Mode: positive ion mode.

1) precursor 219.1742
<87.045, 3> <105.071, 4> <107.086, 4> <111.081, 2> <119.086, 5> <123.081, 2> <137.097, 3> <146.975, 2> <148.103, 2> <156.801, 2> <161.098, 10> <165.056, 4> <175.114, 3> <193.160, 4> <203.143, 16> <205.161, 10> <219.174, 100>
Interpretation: Ion formula probably C15H23O+. RT = 26 s

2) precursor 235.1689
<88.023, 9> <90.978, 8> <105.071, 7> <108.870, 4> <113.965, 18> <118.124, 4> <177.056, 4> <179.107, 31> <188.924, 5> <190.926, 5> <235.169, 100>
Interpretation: Ion formula probably C15H23O2+. RT = 28 s

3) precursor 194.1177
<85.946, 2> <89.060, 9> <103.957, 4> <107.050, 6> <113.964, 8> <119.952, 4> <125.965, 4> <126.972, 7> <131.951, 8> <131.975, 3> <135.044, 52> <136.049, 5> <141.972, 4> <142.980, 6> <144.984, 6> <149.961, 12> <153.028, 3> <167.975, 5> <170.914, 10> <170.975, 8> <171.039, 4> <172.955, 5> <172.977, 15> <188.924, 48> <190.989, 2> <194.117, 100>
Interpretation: Ion formula probably C11H16NO2+. RT = 29 s

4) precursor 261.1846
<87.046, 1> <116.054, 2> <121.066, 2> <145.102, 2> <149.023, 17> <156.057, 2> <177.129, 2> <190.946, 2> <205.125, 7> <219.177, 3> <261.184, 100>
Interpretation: Ion formula probably C17H25O2+. This spectrum alone may not be enough to confirm it. RT = 30 s

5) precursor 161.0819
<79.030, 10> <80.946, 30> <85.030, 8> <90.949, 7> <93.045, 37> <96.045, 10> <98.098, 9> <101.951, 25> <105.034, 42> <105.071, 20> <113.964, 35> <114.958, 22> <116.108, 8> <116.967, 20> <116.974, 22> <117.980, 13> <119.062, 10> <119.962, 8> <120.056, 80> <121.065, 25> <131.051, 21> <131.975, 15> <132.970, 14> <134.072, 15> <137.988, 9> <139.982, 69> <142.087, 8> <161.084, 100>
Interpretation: Precursor loses HCN to 134.072. Fragments with one fitting formula: 121.065 C8H9O+, 120.056 C6H6N3+, 93.045 C5H5N2+. RT = 31 s

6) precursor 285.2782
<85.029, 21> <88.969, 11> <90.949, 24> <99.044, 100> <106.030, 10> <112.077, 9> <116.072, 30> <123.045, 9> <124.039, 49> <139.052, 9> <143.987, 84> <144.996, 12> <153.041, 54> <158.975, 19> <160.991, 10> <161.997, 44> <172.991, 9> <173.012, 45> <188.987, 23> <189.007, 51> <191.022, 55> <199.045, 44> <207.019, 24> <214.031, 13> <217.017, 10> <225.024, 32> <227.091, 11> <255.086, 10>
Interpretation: The ion is C18H37O2+. A better scan would help confirm this. Much of the strong signal is not assigned to this ion. RT = 31 s

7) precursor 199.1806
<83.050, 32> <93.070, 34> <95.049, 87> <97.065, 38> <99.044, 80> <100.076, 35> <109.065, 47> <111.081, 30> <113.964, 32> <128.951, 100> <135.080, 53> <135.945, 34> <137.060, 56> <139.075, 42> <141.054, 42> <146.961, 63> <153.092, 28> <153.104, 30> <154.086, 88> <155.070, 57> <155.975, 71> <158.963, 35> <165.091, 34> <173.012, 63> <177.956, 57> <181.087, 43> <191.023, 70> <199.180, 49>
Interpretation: Ion formula probably C11H23N2O+. A better scan would help confirm this. Much of the strong signal is not assigned to this ion. RT = 31 s

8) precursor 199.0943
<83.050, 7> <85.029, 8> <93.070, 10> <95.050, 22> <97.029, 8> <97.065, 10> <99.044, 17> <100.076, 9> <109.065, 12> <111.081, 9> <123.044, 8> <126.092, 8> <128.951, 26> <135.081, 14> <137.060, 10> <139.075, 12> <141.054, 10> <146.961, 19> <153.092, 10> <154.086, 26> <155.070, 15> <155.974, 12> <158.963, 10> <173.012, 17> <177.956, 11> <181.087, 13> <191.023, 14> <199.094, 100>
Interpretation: Fragments with one fitting formula: 155.070 C8H11O3+, 154.086 C8H12NO2+, 141.054 C7H9O3+. RT = 32 s

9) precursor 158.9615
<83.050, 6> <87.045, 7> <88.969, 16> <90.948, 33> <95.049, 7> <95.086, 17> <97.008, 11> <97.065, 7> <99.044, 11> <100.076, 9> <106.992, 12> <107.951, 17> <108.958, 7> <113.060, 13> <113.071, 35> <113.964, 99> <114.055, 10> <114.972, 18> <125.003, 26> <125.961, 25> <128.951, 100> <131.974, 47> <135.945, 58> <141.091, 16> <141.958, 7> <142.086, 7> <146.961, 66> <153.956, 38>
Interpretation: Likely inorganic or metal-containing ion. Estimated probability 0.80. RT = 32 s

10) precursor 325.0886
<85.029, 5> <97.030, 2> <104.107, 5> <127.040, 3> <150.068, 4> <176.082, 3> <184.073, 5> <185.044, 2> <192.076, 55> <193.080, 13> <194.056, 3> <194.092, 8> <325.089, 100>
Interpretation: Ion formula probably C13H18NaO8+. Estimated probability 0.85. RT = 33 s

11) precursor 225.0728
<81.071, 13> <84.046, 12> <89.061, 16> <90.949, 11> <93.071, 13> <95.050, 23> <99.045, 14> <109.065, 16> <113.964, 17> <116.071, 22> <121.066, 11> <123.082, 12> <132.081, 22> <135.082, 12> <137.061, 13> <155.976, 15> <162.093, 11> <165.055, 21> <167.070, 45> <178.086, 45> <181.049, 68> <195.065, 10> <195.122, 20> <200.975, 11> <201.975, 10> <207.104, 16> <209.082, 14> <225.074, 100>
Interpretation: Ion formula probably C9H14NaO5+. This ion alone may not settle the call. RT = 37 s

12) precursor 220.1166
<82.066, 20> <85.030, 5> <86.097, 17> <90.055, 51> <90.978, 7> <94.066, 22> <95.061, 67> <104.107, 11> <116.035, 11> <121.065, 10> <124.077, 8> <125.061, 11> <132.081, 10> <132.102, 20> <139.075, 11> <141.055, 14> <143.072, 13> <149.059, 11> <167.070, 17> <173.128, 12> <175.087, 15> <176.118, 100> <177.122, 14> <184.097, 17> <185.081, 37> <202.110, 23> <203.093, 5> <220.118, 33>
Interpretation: The ion is C9H18NO5+. Estimated probability 0.90. RT = 38 s

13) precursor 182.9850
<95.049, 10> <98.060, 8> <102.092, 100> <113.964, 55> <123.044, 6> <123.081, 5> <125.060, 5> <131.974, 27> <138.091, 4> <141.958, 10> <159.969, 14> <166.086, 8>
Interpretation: Probably not a sample metabolite as such: iron adduct ion, FeC5H7N2O2+. Estimated probability 0.70. RT = 39 s

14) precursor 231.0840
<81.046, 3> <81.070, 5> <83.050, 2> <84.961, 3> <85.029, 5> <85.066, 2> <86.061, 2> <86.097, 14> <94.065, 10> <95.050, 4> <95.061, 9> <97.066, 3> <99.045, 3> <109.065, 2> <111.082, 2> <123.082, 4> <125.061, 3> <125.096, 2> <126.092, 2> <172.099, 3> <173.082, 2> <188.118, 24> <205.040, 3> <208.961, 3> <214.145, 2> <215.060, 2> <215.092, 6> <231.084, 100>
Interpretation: Fragments with one fitting formula: 95.061 C5H7N2+, 94.065 C6H8N+, 81.070 C6H9+. RT = 39 s

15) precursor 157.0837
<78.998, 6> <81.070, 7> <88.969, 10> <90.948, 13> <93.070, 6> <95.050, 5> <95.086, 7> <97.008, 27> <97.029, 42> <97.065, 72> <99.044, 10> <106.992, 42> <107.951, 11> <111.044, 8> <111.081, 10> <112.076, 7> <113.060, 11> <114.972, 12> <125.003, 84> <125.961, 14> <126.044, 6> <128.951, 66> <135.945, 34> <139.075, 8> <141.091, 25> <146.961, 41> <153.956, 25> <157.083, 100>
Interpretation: Ion formula probably C6H14NaO3+. This spectrum alone may not be enough to confirm it. Much of the strong signal is not assigned to this ion. RT = 40 s

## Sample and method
Source given for the study: environmental samples
MS platform: Q Exactive
Setting: roommates apartment
Extract: 50% ethanol swab
Material: surface swab
Dataset: MS Human Habitat Group 4
